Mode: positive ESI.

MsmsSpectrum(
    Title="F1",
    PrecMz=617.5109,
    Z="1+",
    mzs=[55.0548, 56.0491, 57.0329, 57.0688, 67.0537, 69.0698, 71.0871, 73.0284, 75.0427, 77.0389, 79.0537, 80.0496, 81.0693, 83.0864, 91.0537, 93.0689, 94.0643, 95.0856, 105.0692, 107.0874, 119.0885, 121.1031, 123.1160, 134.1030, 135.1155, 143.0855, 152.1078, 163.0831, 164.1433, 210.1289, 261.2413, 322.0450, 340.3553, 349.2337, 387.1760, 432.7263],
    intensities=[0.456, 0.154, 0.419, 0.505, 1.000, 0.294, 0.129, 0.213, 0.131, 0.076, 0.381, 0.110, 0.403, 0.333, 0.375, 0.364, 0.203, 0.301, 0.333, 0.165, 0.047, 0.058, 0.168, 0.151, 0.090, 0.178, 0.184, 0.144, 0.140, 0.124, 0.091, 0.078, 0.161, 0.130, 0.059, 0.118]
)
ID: Best ion formula, uncertain: C39H69O5+. tR 892 s.
Peak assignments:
55.0548: C4H7+
57.0329: C3H5O+
67.0537: C5H7+
69.0698: C5H9+
73.0284: C3H5O2+
77.0389: C6H5+
79.0537: C6H7+
81.0693: C6H9+
83.0864: C6H11+
91.0537: C7H7+
93.0689: C7H9+
95.0856: C7H11+
105.0692: C8H9+
123.1160: C9H15+
143.0855: C11H11+
261.2413: C15H33O3+

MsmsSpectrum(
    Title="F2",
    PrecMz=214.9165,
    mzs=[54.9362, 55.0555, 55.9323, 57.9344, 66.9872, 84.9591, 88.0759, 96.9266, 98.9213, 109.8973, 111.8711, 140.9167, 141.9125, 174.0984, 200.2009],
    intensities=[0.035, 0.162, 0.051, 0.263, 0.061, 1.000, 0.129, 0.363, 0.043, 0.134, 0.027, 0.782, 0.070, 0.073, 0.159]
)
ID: Likely inorganic or metal-containing ion. (p = 0.80). tR 893 s.

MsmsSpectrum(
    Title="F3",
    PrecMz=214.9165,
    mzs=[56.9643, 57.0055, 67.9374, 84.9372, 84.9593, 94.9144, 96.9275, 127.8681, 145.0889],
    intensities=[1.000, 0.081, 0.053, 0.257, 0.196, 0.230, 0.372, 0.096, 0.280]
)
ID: Likely inorganic or metal-containing ion. (p = 0.80). tR 893 s.

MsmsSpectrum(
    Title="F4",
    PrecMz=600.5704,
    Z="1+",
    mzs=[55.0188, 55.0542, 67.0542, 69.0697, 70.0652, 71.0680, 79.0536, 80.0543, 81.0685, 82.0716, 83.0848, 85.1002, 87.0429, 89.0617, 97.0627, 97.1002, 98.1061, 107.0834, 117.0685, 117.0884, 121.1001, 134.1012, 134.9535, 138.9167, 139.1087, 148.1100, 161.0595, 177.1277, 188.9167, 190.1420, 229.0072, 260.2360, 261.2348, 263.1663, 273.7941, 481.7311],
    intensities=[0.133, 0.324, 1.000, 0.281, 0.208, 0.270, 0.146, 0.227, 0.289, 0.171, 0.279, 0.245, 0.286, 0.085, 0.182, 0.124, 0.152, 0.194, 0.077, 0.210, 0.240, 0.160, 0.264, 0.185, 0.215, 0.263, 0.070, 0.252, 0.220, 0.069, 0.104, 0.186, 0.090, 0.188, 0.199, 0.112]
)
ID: Low-mass fragments fit 83.0848 C6H11+, 79.0536 C6H7+, 70.0652 C4H8N+, 69.0697 C5H9+, 67.0542 C5H7+, 55.0542 C4H7+. Candidate ion formulas, none certain: C40H74NO2+ 0.14. tR 892 s.

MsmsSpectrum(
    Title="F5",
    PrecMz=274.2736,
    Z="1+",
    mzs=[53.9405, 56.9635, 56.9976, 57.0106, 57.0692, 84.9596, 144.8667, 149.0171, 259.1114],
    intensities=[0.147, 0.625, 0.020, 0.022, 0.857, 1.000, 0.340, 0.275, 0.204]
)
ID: Best ion formula, uncertain: C16H36NO2+. Some main peaks are unassigned, so the spectrum may be mixed. tR 891 s.

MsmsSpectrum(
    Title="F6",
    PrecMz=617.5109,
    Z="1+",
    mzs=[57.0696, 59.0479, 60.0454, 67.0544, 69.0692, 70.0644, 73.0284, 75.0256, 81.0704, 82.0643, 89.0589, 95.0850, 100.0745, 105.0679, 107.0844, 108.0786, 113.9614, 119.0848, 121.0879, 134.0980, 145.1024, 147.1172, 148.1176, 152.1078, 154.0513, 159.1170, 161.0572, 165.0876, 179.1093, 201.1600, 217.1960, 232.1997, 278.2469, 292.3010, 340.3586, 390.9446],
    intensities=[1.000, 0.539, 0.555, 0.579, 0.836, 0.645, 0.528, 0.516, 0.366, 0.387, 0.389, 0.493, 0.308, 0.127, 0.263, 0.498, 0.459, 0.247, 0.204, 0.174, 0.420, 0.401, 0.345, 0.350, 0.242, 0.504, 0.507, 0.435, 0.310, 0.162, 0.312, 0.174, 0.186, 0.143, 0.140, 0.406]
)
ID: Low-mass fragments fit 159.1170 C12H15+, 147.1172 C11H15+, 119.0848 C9H11+, 95.0850 C7H11+, 89.0589 C4H9O2+, 82.0643 C5H8N+, 81.0704 C6H9+, 73.0284 C3H5O2+, 70.0644 C4H8N+, 69.0692 C5H9+, 67.0544 C5H7+, 57.0696 C4H9+. tR 890 s.

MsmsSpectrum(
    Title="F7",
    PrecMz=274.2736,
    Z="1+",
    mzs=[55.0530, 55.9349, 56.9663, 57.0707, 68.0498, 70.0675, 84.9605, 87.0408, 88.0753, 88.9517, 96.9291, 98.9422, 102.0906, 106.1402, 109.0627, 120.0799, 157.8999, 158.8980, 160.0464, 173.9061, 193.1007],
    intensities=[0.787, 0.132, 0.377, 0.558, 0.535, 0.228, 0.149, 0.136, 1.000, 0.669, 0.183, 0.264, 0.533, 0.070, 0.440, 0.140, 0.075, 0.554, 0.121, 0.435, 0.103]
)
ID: Ion C16H36NO2+, likely [M+H]+ of C16H35NO2; structure open. Some main peaks are unassigned, so the spectrum may be mixed. tR 889 s.

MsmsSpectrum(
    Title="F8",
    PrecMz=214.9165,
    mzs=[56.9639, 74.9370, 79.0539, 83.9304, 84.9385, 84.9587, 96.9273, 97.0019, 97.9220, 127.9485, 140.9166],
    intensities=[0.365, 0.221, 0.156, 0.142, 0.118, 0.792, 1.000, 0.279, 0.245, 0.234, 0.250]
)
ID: Likely inorganic or metal-containing ion. (p = 0.80). tR 893 s.

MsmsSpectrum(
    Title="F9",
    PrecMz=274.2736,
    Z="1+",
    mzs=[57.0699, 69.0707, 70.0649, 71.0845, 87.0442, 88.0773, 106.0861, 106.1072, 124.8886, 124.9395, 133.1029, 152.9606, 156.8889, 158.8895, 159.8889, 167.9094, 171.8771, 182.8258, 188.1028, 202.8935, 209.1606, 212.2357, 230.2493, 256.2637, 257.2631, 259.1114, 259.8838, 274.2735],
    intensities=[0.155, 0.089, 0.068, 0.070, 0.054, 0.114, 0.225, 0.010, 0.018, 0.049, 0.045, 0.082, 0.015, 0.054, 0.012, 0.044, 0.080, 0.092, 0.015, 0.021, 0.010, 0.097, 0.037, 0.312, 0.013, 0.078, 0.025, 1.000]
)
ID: Tentatively Lauryldiethanolamine, CCCCCCCCCCCCN(CCO)CCO or a related isomer (C16H35NO2, [M+H]+). (p = 0.55). tR 889 s.
Peak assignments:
57.0699: C4H9+
69.0707: C5H9+
70.0649: C4H8N+
71.0845: C5H11+
87.0442: C4H7O2+ loss of C12H29N
106.0861: C4H12NO2+ loss of C12H24
256.2637: C16H34NO+ loss of H2O
274.2735: C16H36NO2+ (precursor)
Structure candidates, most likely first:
Lauryldiethanolamine, CCCCCCCCCCCCN(CCO)CCO as [M+H]+ 34%
Palmitic acid, CCCCCCCCCCCCCCCC(=O)O as [M+NH4]+ 12%
none of these 54%

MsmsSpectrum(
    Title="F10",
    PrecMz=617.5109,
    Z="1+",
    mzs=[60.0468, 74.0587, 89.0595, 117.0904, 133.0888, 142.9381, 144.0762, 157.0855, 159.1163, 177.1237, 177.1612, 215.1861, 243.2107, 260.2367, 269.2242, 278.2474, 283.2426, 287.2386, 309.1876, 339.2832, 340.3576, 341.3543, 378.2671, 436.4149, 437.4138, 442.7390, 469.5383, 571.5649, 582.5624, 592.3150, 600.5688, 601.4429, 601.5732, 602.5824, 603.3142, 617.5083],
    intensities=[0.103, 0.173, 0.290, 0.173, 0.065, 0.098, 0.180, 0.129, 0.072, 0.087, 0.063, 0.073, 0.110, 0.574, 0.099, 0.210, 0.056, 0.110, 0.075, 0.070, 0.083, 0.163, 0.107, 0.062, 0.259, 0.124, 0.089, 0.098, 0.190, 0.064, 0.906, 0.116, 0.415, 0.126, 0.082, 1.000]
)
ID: Low-mass fragments fit 159.1163 C12H15+, 144.0762 C5H10N3O2+, 89.0595 C4H9O2+. tR 889 s.

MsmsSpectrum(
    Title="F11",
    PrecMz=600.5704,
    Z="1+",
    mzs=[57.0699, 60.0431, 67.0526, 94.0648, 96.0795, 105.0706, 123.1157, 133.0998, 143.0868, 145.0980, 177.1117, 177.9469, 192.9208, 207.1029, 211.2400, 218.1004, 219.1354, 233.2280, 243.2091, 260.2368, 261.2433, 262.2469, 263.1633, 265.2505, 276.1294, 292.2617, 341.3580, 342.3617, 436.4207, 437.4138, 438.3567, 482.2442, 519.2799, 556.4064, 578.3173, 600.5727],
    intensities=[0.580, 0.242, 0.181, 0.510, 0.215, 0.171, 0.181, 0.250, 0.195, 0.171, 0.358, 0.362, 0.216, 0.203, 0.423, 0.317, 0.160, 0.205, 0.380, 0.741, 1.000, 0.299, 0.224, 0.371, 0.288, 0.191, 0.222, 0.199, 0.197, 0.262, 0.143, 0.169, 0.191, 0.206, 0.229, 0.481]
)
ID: Low-mass fragments fit 105.0706 C8H9+, 94.0648 C6H8N+, 57.0699 C4H9+. tR 892 s.

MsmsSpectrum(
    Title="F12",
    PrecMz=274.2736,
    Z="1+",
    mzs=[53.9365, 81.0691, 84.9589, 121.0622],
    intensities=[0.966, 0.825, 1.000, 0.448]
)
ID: Best ion formula, uncertain: C16H36NO2+. Some main peaks are unassigned, so the spectrum may be mixed. tR 891 s.

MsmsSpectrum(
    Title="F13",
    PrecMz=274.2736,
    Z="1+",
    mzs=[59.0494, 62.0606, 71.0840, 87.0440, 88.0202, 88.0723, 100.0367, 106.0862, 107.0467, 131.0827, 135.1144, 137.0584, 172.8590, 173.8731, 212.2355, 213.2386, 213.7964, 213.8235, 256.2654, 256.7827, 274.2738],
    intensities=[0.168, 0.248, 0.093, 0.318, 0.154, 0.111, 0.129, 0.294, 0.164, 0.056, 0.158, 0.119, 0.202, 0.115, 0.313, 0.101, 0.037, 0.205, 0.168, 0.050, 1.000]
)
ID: Composition C16H36NO2+; not identified further. tR 891 s.

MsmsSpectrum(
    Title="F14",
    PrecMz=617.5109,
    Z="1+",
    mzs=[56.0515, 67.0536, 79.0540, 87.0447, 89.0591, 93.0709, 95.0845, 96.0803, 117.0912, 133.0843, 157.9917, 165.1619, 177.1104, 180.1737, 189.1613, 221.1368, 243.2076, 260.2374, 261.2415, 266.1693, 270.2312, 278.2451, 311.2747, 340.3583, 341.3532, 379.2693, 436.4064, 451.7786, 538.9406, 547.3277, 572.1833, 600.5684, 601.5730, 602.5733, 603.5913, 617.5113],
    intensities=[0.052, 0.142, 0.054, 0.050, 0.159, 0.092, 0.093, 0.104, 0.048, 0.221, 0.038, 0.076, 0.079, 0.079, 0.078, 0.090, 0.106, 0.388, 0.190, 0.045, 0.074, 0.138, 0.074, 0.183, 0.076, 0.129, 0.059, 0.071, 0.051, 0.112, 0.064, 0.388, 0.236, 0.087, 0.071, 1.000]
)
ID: Low-mass fragments fit 117.0912 C6H13O2+, 96.0803 C6H10N+, 89.0591 C4H9O2+, 87.0447 C4H7O2+, 79.0540 C6H7+, 67.0536 C5H7+. tR 892 s.

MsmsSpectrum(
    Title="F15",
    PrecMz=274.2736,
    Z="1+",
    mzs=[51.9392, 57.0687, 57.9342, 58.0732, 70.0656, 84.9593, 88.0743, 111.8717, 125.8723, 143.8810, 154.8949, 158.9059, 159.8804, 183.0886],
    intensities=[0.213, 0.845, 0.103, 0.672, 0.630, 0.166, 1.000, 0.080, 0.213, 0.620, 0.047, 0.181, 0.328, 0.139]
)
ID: Ion C16H36NO2+, likely [M+H]+ of C16H35NO2; structure open. Some main peaks are unassigned, so the spectrum may be mixed. tR 890 s.

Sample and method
Species: Tunicata
Acquired on: 6545 Q-TOF LC/MS
Study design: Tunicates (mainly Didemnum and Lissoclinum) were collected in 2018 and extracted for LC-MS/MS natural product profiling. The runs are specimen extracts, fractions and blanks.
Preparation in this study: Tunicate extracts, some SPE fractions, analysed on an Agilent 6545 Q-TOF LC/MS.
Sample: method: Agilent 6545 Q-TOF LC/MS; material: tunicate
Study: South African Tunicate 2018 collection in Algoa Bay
